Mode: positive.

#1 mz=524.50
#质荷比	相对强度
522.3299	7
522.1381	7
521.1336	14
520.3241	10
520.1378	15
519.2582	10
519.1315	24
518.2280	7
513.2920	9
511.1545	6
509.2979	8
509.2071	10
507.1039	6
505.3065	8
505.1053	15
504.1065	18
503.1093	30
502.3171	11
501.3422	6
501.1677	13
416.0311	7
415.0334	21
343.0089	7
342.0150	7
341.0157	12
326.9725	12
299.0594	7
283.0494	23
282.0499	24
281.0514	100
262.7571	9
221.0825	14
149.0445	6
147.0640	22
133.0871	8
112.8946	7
Likely siloxane background ion. Eluted at 17.1 min.

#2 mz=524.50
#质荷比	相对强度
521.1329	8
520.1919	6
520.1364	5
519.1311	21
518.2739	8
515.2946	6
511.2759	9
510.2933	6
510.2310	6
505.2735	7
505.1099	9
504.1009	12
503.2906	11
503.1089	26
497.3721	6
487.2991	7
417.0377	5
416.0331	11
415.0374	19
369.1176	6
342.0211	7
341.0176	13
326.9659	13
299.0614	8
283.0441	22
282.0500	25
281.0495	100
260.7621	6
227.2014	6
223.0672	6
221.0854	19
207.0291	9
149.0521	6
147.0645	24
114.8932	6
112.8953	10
Likely siloxane background ion. Eluted at 17.1 min.

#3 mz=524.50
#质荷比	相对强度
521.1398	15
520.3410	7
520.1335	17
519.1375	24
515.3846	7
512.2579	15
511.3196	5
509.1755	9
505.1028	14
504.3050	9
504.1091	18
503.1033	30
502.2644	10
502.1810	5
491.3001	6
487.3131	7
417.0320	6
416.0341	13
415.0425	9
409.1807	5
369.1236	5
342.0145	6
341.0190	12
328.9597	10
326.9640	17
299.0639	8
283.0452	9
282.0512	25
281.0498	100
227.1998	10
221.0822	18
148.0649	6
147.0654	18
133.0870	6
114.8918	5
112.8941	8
Likely siloxane background ion. Eluted at 17.1 min.

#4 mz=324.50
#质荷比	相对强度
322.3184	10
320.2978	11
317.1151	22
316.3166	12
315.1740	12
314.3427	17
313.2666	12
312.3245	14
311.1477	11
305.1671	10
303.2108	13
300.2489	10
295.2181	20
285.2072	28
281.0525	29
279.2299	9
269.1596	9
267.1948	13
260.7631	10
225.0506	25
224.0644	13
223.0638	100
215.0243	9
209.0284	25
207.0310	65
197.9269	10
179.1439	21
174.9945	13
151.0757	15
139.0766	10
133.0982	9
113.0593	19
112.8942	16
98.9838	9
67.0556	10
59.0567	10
Likely siloxane background ion. A better scan would help confirm this. Eluted at 17.1 min.

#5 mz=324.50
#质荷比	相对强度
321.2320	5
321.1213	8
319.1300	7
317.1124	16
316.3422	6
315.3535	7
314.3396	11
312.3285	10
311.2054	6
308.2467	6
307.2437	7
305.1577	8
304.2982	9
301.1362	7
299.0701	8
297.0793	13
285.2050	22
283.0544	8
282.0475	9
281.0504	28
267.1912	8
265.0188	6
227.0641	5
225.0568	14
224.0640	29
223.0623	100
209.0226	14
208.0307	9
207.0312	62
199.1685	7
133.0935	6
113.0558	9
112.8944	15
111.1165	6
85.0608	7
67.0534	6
Likely siloxane background ion. Eluted at 17.1 min.

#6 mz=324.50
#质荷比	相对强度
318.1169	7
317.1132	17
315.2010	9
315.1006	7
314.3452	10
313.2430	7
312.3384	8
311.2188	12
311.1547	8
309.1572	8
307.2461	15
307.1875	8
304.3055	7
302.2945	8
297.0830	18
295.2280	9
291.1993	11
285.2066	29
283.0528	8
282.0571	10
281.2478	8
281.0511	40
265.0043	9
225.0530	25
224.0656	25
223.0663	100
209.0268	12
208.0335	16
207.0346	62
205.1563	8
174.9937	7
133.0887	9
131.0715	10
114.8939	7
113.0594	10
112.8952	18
Likely siloxane background ion. Eluted at 17.1 min.

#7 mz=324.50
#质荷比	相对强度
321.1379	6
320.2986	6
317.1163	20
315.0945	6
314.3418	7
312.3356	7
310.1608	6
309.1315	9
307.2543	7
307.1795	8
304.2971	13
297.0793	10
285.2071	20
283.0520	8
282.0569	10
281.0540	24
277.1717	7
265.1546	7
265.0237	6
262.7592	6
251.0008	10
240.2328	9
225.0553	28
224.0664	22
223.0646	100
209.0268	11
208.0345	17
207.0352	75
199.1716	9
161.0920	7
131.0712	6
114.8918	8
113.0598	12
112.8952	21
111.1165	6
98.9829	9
Likely siloxane background ion. Eluted at 17.1 min.

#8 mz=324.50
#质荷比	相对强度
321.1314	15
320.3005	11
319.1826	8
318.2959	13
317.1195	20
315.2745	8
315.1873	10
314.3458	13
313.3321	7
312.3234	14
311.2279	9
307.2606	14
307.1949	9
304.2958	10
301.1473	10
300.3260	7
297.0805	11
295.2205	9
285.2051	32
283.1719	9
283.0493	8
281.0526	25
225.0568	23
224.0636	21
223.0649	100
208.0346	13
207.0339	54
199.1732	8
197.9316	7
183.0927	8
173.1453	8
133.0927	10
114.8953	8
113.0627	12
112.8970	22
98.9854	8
Likely siloxane background ion. Eluted at 17.1 min.

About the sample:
MS platform: TripleTOF 5600+
Run type: blank
Method: SWATH positive mode
Title: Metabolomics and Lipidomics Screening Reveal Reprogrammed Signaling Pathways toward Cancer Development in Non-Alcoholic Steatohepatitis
Keywords: NASH, HCC, Cancer, Metabolomics
Repository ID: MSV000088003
